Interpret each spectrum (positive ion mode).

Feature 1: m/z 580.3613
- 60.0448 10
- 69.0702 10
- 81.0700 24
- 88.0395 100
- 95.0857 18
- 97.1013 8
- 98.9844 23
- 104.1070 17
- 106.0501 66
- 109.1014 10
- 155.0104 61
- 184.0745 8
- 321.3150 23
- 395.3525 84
Tentatively the lipid LPS 22:1 (C28H54NO9P, [M+H]+). tR 7.8 min.
Fragment ions: 60.0448 = C2H6NO+; 69.0702 = C5H9+; 81.0700 = C6H9+; 88.0395 = C3H6NO2+; 95.0857 = C7H11+; 97.1013 = C7H13+; 98.9844 = H4O4P+; 104.1070 = C5H14NO+; 106.0501 = C3H8NO3+; 109.1014 = C8H13+; 155.0104 = C3H8O5P+; 321.3150 = C22H41O+; 395.3525 = C25H47O3+

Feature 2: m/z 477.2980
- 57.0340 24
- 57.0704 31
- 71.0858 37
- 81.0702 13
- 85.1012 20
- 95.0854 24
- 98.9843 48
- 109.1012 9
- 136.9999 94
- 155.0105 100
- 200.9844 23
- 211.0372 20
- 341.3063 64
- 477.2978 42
Ion formula probably C24H46O7P+. This ion alone may not settle the call. tR 7.5 min.
Fragment ions: 57.0340 = C3H5O+; 57.0704 = C4H9+; 71.0858 = C5H11+; 81.0702 = C6H9+; 85.1012 = C6H13+; 95.0854 = C7H11+; 98.9843 = H4O4P+; 109.1012 = C8H13+; 136.9999 = C3H6O4P+; 155.0105 = C3H8O5P+; 211.0372 = C6H12O6P+; 341.3063 = C21H41O3+; 477.2978 = precursor

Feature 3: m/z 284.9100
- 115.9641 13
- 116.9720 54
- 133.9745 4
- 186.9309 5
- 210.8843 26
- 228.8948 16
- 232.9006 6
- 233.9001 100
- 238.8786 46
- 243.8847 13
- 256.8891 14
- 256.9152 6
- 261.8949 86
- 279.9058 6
Reads as inorganic or metal-containing ion. tR 7.5 min.

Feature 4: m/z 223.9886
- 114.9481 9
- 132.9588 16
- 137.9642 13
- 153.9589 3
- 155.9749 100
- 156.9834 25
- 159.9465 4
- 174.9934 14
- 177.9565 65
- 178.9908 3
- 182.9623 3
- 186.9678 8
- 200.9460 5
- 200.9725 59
Reads as inorganic or metal-containing ion. tR 7.7 min.

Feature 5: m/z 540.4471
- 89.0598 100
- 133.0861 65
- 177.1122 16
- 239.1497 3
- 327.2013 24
[M+NH4]+ of C28H58O8; a weak lead is CCCCCCCCCCCCCCOCCOCCOCCOCCOCCOCCOCCO or something close to it. Class: Organooxygen compounds. tR 7.7 min.
Ranked candidates for C28H58O8 [M+NH4]+: CCCCCCCCCCCCCCOCCOCCOCCOCCOCCOCCOCCO: 61%; something else: 39%
Fragment ions: 327.2013 = C14H31O8+

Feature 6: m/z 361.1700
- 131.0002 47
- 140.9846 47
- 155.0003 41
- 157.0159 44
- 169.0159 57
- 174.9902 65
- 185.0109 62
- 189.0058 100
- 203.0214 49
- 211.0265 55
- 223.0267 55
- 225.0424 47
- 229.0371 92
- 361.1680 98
Likely nickel adduct ion: NiC17H35O2S+. tR 7.8 min.

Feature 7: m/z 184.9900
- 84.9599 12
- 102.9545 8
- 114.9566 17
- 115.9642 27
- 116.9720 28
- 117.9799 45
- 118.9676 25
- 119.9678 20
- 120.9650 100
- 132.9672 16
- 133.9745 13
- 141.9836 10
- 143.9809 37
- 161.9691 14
Reads as inorganic or metal-containing ion. tR 7.5 min.

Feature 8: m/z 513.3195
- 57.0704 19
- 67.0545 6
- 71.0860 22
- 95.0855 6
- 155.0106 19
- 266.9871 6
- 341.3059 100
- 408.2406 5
Tentatively the lipid LPG 18:0 (C24H49O9P, [M+H]+). tR 7.5 min.
Fragment ions: 57.0704 = C4H9+; 67.0545 = C5H7+; 71.0860 = C5H11+; 95.0855 = C7H11+; 155.0106 = C3H8O5P+; 341.3059 = C21H41O3+

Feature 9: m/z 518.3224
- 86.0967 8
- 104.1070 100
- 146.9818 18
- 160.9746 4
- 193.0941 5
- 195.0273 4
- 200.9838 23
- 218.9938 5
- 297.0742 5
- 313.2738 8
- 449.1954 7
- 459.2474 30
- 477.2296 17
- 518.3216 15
Tentatively the lipid LPC 16:0 (C24H50NO7P, [M+Na]+). tR 7.5 min.
Fragment ions: 86.0967 = C5H12N+; 104.1070 = C5H14NO+; 146.9818 = C2H5NaO4P+; 313.2738 = C19H37O3+; 459.2474 = C21H41NaO7P+; 518.3216 = precursor

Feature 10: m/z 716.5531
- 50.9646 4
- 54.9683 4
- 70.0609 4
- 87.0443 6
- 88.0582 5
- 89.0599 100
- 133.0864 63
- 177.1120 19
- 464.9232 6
Ion C36H78NO12+, likely [M+NH4]+ of C36H74O12; structure open. Class: Organooxygen compounds. tR 7.6 min.
Ranked candidates for C36H74O12 [M+NH4]+: CCCCCCCCCCCCCCOCCOCCOCCOCCOCCOCCOCCOCCOCCOCCOCCO: 46%; something else: 54%
Fragment ions: 87.0443 = C4H7O2+; 89.0599 = C4H9O2+; 133.0864 = C6H13O3+; 177.1120 = C8H17O4+

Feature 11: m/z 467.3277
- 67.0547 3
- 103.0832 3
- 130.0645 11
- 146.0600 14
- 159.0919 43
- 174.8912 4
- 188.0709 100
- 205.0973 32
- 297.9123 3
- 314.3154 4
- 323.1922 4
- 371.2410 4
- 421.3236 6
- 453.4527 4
Tentatively the lipid FA 18:2 amide of tryptophan (C29H42N2O3, [M+H]+). tR 7.6 min.
Fragment ions: 130.0645 = C9H8N+; 146.0600 = C9H8NO+; 159.0919 = C10H11N2+; 188.0709 = C11H10NO2+; 205.0973 = C11H13N2O2+

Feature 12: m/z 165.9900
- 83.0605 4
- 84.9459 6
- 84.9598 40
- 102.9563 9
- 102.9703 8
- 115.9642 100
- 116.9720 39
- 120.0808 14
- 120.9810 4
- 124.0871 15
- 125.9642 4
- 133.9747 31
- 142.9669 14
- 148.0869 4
Reads as inorganic or metal-containing ion. tR 7.6 min.

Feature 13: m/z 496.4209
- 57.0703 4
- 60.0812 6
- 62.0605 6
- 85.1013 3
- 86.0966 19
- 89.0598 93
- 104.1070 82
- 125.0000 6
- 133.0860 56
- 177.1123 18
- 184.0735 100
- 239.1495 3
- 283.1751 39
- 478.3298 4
Small ions: 133.0860 C6H13O3+, 104.1070 C5H14NO+, 89.0598 C4H9O2+, 86.0966 C5H12N+, 62.0605 C2H8NO+, 60.0812 C3H10N+. tR 7.7 min.

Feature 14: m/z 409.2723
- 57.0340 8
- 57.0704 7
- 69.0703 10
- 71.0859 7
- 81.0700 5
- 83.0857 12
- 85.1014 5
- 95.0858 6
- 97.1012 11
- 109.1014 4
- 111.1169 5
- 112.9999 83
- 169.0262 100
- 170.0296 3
Ion C20H42O6P+, likely [M+H]+ of C20H41O6P; structure open. tR 7.6 min.
Ranked candidates for C20H41O6P [M+H]+: CCCCCCCCCCCCCCCC1OCC(COP(=O)(O)OC)O1 (in silico): 19%; something else: 81%
Fragment ions: 57.0340 = C3H5O+; 57.0704 = C4H9+; 69.0703 = C5H9+; 71.0859 = C5H11+; 81.0700 = C6H9+; 83.0857 = C6H11+; 85.1014 = C6H13+; 95.0858 = C7H11+; 97.1012 = C7H13+; 111.1169 = C8H15+; 112.9999 = CH6O4P+; 169.0262 = C4H10O5P+

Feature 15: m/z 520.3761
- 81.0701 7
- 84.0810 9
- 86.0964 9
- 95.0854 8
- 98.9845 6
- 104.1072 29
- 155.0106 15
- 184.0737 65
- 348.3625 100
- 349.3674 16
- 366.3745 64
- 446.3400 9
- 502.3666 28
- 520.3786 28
Composition C27H55NO6P+; not identified further. Class: Glycerophospholipids. tR 7.8 min.
Fragment ions: 81.0701 = C6H9+; 84.0810 = C5H10N+; 86.0964 = C5H12N+; 95.0854 = C7H11+; 98.9845 = H4O4P+; 104.1072 = C5H14NO+; 155.0106 = C3H8O5P+; 184.0737 = C5H15NO4P+; 348.3625 = C24H46N+; 366.3745 = C24H48NO+; 446.3400 = C24H49NO4P+; 502.3666 = C27H53NO5P+; 520.3786 = precursor

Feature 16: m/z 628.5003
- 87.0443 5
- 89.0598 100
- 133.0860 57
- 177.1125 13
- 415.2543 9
[M+NH4]+ of C32H66O10; a weak lead is CCCCCCCCCCCCCCOCCOCCOCCOCCOCCOCCOCCOCCOCCO or something close to it. Class: Organooxygen compounds. tR 7.7 min.
Ranked candidates for C32H66O10 [M+NH4]+: CCCCCCCCCCCCCCOCCOCCOCCOCCOCCOCCOCCOCCOCCO: 66%; something else: 34%
Fragment ions: 87.0443 = C4H7O2+; 89.0598 = C4H9O2+; 133.0860 = C6H13O3+; 177.1125 = C8H17O4+; 415.2543 = C18H39O10+

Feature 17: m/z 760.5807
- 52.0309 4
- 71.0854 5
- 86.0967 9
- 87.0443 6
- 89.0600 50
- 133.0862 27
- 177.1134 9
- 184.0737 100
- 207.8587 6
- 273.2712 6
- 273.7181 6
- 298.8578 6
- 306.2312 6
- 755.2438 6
Small ions: 133.0862 C6H13O3+, 89.0600 C4H9O2+, 87.0443 C4H7O2+, 86.0967 C5H12N+. tR 7.6 min.

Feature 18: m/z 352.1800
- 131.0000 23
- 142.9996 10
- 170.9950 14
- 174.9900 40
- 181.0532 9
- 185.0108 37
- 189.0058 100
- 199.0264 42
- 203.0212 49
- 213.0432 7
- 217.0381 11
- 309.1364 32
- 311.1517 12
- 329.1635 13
Reads as metal adduct ion. tR 7.7 min.

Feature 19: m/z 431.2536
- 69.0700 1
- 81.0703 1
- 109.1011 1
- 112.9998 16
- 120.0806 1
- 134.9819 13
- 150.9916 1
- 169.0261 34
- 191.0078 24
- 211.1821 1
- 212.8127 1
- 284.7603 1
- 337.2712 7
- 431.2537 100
Ion formula probably C20H41NaO6P+. tR 7.8 min.
Ranked candidates for C20H41O6P [M+Na]+: CCCCCCCCCCCCCCCC1OCC(COP(=O)(O)OC)O1 (in silico): 13%; something else: 87%
Fragment ions: 134.9819 = CH5NaO4P+; 191.0078 = C4H9NaO5P+; 337.2712 = C19H38NaO3+; 431.2537 = precursor

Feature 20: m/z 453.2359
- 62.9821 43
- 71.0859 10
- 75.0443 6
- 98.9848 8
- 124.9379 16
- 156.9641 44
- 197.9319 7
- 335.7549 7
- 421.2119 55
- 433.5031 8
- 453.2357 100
Composition C24H34N2NaO5+; not identified further. This ion alone may not settle the call. tR 7.6 min.

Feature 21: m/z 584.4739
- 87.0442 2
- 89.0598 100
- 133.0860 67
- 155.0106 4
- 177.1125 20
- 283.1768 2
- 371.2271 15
[M+NH4]+ of C30H62O9; a weak lead is CCCCCCCCCCCCCCOCCOCCOCCOCCOCCOCCOCCOCCO or something close to it. Class: Organooxygen compounds. tR 7.7 min.
Ranked candidates for C30H62O9 [M+NH4]+: CCCCCCCCCCCCCCOCCOCCOCCOCCOCCOCCOCCOCCO: 60%; something else: 40%
Fragment ions: 89.0598 = C4H9O2+; 133.0860 = C6H13O3+; 177.1125 = C8H17O4+; 371.2271 = C16H35O9+

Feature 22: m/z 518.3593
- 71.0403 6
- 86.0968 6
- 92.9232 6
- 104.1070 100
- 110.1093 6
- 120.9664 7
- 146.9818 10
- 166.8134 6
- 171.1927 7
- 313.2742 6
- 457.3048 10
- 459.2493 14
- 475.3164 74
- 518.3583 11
Ion C25H54NNaO6P+, likely [M+Na]+ of C25H54NO6P; structure open. Class: Glycerophospholipids. tR 7.6 min.
Fragment ions: 86.0968 = C5H12N+; 104.1070 = C5H14NO+; 146.9818 = C2H5NaO4P+; 313.2742 = C19H37O3+; 457.3048 = C23H47NaO5P+; 475.3164 = C23H49NaO6P+; 518.3583 = precursor

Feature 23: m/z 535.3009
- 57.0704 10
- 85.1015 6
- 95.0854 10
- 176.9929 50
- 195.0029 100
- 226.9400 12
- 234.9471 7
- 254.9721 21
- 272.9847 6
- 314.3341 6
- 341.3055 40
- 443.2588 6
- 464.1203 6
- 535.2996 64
Likely the lipid LPG 18:0 (C24H49O9P, [M+Na]+). tR 7.5 min.
Fragment ions: 57.0704 = C4H9+; 85.1015 = C6H13+; 95.0854 = C7H11+; 176.9929 = C3H7NaO5P+; 195.0029 = C3H9NaO6P+; 341.3055 = C21H41O3+; 535.2996 = precursor

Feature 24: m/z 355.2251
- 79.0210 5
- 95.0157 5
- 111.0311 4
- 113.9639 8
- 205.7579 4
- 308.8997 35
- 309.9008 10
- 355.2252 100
Ion formula probably C21H32NaO3+. This scan alone may not settle the call. tR 7.6 min.

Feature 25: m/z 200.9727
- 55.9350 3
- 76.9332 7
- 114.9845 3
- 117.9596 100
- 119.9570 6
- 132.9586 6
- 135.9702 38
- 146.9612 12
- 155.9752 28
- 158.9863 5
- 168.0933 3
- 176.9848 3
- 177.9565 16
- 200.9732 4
Reads as inorganic or metal-containing ion. tR 7.8 min.

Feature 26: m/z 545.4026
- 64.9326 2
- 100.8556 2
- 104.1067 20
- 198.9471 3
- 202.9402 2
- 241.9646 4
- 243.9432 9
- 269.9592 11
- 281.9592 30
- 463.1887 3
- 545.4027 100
Composition C28H58NaO8+; not identified further. This ion alone may not settle the call. tR 7.7 min.

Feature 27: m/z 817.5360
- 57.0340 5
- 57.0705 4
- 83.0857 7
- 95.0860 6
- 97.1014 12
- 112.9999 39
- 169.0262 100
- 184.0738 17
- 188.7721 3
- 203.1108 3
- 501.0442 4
Ion formula probably C40H83O12P2+. This ion alone may not settle the call. tR 7.6 min.
Fragment ions: 57.0340 = C3H5O+; 83.0857 = C6H11+; 95.0860 = C7H11+; 97.1014 = C7H13+; 112.9999 = CH6O4P+; 169.0262 = C4H10O5P+; 184.0738 = C9H12O4+•

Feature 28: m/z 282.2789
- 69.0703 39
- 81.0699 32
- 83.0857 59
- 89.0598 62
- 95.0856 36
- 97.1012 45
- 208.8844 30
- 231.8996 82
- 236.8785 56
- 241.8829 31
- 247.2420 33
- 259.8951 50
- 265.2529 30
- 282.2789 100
Composition C18H36NO+; not identified further. Class: Fatty Acyls. tR 7.7 min.
Fragment ions: 69.0703 = C5H9+; 81.0699 = C6H9+; 83.0857 = C6H11+; 95.0856 = C7H11+; 97.1012 = C7H13+; 247.2420 = C18H31+; 265.2529 = C18H33O+; 282.2789 = precursor

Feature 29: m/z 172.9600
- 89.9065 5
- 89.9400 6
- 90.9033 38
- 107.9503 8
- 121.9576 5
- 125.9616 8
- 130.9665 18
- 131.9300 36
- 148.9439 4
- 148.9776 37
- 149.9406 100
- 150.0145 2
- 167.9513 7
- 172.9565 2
Reads as inorganic or metal-containing ion. tR 7.6 min.

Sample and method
Organism or sample type: Mus musculus
Acquired on: Q Exactive
Study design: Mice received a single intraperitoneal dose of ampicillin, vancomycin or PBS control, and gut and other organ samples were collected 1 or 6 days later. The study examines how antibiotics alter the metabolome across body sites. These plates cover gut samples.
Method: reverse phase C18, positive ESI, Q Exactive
Material: duodenum
Extract: methanol-water (1:1)
Study: ABX 3D Mouse Plates 1-16
